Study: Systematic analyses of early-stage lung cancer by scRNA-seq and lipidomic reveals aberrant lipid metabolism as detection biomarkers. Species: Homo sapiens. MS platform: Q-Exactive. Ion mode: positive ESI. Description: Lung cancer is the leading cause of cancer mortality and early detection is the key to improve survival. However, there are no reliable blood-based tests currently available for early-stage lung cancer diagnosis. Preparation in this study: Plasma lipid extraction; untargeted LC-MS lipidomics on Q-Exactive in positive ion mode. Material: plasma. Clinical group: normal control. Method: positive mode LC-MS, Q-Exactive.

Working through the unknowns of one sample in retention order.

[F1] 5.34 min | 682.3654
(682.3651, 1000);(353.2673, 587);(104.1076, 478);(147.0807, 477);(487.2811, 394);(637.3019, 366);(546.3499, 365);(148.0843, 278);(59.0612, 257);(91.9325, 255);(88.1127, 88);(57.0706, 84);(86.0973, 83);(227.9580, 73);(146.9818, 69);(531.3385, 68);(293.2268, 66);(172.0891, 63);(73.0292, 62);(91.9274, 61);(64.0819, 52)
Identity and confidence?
By mass alone: 104.1076 C5H14NO+, 88.1127 C5H14N+, 86.0973 C5H12N+, 73.0292 C3H5O2+, 59.0612 C2H7N2+, 57.0706 C4H9+.

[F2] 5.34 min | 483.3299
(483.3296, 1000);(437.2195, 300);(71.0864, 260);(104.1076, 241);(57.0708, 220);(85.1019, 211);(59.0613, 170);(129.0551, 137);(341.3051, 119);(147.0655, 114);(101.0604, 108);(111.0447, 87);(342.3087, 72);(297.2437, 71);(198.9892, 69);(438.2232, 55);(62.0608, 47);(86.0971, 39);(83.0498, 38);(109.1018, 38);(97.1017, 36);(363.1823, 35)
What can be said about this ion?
By mass alone: 109.1018 C8H13+, 104.1076 C5H14NO+, 97.1017 C7H13+, 86.0971 C5H12N+, 85.1019 C6H13+, 71.0864 C5H11+, 62.0608 C2H8NO+, 59.0613 C2H7N2+, 57.0708 C4H9+.

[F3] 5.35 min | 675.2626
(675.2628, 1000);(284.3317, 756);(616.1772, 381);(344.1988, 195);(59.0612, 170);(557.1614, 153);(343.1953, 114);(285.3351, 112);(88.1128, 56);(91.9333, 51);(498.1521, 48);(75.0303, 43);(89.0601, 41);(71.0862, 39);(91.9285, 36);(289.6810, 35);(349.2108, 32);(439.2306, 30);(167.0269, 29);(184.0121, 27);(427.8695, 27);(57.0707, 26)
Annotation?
Tentative composition C33H50KO8P2+. This ion alone may not settle the call.

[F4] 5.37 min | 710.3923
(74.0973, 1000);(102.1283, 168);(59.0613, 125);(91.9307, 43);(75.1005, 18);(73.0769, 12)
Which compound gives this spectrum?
By mass alone: 102.1283 C6H16N+, 74.0973 C4H12N+, 59.0613 C2H7N2+.

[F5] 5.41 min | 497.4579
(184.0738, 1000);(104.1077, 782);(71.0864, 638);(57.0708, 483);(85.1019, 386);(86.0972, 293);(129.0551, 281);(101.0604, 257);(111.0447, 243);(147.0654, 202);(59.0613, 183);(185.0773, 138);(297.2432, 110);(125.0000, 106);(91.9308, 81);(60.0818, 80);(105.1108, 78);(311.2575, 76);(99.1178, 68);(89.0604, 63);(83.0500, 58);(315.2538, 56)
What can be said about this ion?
By mass alone: 104.1077 C5H14NO+, 99.1178 C7H15+, 89.0604 C4H9O2+, 86.0972 C5H12N+, 85.1019 C6H13+, 71.0864 C5H11+, 60.0818 C3H10N+, 59.0613 C2H7N2+, 57.0708 C4H9+.

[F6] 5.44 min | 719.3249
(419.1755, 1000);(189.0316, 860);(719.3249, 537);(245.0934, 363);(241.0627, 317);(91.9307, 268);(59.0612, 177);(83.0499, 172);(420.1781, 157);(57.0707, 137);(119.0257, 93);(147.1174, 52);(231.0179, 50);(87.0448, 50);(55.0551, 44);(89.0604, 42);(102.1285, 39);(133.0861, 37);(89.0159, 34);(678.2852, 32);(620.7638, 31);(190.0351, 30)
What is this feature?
By mass alone: 147.1174 C11H15+, 59.0612 C2H7N2+, 57.0707 C4H9+.

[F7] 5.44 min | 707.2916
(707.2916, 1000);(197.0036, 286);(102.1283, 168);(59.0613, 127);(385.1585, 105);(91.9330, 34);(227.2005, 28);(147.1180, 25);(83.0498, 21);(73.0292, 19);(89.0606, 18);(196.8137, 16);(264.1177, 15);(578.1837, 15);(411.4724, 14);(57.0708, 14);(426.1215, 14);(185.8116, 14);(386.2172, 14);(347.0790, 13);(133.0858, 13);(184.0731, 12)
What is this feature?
By mass alone: 147.1180 C11H15+, 102.1283 C6H16N+, 89.0606 C4H9O2+, 73.0292 C3H5O2+, 59.0613 C2H7N2+, 57.0708 C4H9+.

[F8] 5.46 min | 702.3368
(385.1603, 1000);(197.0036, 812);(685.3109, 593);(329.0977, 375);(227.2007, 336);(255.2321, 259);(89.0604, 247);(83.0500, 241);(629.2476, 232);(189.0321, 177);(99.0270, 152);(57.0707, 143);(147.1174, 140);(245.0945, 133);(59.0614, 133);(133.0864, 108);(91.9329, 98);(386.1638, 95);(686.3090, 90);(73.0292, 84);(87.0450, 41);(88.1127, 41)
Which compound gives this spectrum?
Mass differences fit NH3 to 685.3109. By mass alone: 147.1174 C11H15+, 89.0604 C4H9O2+, 73.0292 C3H5O2+, 59.0614 C2H7N2+, 57.0707 C4H9+.

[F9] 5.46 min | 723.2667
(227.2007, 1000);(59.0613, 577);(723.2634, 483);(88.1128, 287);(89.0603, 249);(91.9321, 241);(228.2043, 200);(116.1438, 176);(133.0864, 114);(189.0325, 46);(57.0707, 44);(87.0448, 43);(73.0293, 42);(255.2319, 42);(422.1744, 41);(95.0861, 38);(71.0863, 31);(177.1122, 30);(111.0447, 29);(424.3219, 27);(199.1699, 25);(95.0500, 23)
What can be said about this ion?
By mass alone: 116.1438 C7H18N+, 89.0603 C4H9O2+, 88.1128 C5H14N+, 59.0613 C2H7N2+.

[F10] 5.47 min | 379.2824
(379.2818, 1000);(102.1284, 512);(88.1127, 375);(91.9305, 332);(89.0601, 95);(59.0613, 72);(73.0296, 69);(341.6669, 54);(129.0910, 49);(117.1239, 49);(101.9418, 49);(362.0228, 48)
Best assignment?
By mass alone: 102.1284 C6H16N+, 89.0601 C4H9O2+, 88.1127 C5H14N+, 73.0296 C3H5O2+, 59.0613 C2H7N2+.

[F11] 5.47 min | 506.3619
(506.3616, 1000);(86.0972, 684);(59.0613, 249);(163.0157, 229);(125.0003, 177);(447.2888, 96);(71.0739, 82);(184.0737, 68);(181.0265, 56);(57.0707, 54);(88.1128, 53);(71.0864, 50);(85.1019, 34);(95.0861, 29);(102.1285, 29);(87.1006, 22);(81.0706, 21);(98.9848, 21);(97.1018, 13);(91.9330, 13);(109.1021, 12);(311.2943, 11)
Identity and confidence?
Tentative composition C26H53NO6P+. Likely class: Glycerophospholipids. This scan alone may not settle the call. (p = 0.81).
Assigned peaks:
- 506.3616: C26H53NO6P+ precursor
- 447.2888: C23H44O6P+ (C3H9N lost)
- 184.0737: C5H15NO4P+
- 181.0265: C5H10O5P+
- 163.0157: C5H8O4P+
- 125.0003: C2H6O4P+
- 102.1285: C6H16N+
- 95.0861: C7H11+
- 88.1128: C5H14N+
- 86.0972: C5H12N+
- 85.1019: C6H13+
- 71.0864: C5H11+
- 57.0707: C4H9+

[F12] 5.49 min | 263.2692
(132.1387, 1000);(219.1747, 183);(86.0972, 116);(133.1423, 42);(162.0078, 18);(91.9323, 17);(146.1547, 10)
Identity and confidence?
Tentative composition C14H35N2O2+. (p = 0.78).
Assigned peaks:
- 132.1387: C7H18NO+
- 86.0972: C5H12N+

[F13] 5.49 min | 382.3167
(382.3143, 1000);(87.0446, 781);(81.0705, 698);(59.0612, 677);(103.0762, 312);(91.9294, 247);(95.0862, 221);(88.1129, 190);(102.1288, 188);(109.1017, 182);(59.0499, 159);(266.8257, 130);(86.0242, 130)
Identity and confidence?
By mass alone: 109.1017 C8H13+, 102.1288 C6H16N+, 95.0862 C7H11+, 88.1129 C5H14N+, 87.0446 C4H7O2+, 86.0242 C3H4NO2+, 81.0705 C6H9+, 59.0612 C2H7N2+, 59.0499 C3H7O+. Ranked ion formulas (unconfirmed): C20H40N5O2+ (87% of fragment height).

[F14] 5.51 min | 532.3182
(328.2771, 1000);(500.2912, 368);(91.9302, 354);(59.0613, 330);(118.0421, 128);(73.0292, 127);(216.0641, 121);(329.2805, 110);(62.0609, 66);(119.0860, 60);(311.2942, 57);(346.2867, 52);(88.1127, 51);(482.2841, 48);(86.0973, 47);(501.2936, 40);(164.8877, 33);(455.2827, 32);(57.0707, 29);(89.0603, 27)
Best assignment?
By mass alone: 119.0860 C9H11+, 88.1127 C5H14N+, 73.0292 C3H5O2+, 62.0609 C2H8NO+, 59.0613 C2H7N2+.

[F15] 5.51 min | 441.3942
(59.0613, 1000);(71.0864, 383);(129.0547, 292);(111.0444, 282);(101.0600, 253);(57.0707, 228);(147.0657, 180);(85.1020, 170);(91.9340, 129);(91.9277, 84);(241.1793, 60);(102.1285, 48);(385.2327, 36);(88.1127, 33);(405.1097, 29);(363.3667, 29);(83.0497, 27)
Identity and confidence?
Likely formula C27H52O4 ([M+H]+, ion C27H53O4+). Likely class: Fatty Acyls. (p = 0.90).
Assigned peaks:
- 241.1793: C14H25O3+
- 147.0657: C6H11O4+
- 129.0547: C6H9O3+
- 111.0444: C6H7O2+
- 101.0600: C5H9O2+
- 85.1020: C6H13+
- 71.0864: C5H11+
- 57.0707: C4H9+
Structure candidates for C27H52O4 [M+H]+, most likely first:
- CCCCCCCCCCCCCOC(=O)CCCCC(=O)OCCCCCCCC (in silico), p=0.14
- something else, p=0.86

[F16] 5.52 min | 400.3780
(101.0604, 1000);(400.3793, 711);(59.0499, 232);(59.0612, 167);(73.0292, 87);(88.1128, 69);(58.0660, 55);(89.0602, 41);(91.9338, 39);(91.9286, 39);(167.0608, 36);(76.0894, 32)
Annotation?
Tentative composition C24H50NO3+. (p = 0.50).
Assigned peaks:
- 400.3793: C24H50NO3+ precursor
- 101.0604: C5H9O2+
- 88.1128: C5H14N+
- 73.0292: C3H5O2+
- 59.0499: C3H7O+
- 58.0660: C3H8N+

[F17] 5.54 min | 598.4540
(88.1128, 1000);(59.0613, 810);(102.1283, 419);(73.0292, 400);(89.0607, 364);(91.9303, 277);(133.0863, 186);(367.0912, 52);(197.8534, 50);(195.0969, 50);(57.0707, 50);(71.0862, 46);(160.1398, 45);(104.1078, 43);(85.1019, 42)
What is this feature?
By mass alone: 102.1283 C6H16N+, 89.0607 C4H9O2+, 88.1128 C5H14N+, 73.0292 C3H5O2+, 59.0613 C2H7N2+.

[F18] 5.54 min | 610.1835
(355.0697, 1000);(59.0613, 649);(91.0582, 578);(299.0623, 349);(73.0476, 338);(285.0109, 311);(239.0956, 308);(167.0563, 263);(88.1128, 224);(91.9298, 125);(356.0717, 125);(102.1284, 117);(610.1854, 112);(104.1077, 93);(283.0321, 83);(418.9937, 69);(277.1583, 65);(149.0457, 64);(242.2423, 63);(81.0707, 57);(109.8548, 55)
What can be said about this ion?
Likely siloxane background ion. This scan alone may not settle the call. (p = 0.93)

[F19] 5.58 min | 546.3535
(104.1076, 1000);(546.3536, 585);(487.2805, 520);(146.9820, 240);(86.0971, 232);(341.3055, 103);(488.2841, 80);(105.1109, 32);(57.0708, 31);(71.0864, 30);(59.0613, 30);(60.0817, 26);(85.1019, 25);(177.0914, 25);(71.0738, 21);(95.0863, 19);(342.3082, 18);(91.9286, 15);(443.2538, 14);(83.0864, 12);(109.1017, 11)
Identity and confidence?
Likely formula C26H54NO7P ([M+Na]+, ion C26H54NNaO7P+). Likely class: Glycerophospholipids. (p = 0.98).
Assigned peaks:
- 546.3536: C26H54NNaO7P+ precursor
- 487.2805: C23H45NaO7P+ (C3H9N lost)
- 341.3055: C21H41O3+
- 146.9820: C2H5NaO4P+
- 104.1076: C5H14NO+
- 86.0971: C5H12N+

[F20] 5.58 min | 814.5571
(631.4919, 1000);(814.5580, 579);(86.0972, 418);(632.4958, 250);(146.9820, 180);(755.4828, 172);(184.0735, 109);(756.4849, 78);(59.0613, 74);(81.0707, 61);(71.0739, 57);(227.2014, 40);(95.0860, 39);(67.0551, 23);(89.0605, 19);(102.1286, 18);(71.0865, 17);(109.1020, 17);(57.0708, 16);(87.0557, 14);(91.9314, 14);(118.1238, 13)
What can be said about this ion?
Probably PC 34:1;O2, C42H82NO10P, as [M+Na]+. (p = 0.79).
Assigned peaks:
- 814.5580: C42H82NNaO10P+ precursor
- 755.4828: C39H73NaO10P+ (C3H9N lost)
- 227.2014: C14H27O2+
- 146.9820: C2H5NaO4P+
- 86.0972: C5H12N+
- 81.0707: C6H9+

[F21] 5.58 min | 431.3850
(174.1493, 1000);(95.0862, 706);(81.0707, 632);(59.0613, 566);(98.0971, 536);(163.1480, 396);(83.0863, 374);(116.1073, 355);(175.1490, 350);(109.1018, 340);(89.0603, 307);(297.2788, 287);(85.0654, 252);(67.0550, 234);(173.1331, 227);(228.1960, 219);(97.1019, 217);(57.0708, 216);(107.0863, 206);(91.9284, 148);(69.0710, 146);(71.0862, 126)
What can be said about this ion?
By mass alone: 109.1018 C8H13+, 107.0863 C8H11+, 98.0971 C6H12N+, 97.1019 C7H13+, 95.0862 C7H11+, 89.0603 C4H9O2+, 83.0863 C6H11+, 81.0707 C6H9+, 71.0862 C5H11+, 69.0710 C5H9+, 67.0550 C5H7+, 59.0613 C2H7N2+, 57.0708 C4H9+. Ranked ion formulas (unconfirmed): C24H51N2O4+ (97% of fragment height).

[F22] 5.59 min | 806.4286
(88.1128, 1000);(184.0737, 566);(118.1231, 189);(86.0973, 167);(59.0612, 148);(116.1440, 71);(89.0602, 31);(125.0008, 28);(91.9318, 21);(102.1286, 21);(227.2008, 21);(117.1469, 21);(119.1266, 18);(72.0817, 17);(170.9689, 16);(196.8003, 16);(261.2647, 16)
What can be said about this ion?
By mass alone: 118.1231 C6H16NO+, 116.1440 C7H18N+, 88.1128 C5H14N+, 86.0973 C5H12N+, 59.0612 C2H7N2+.
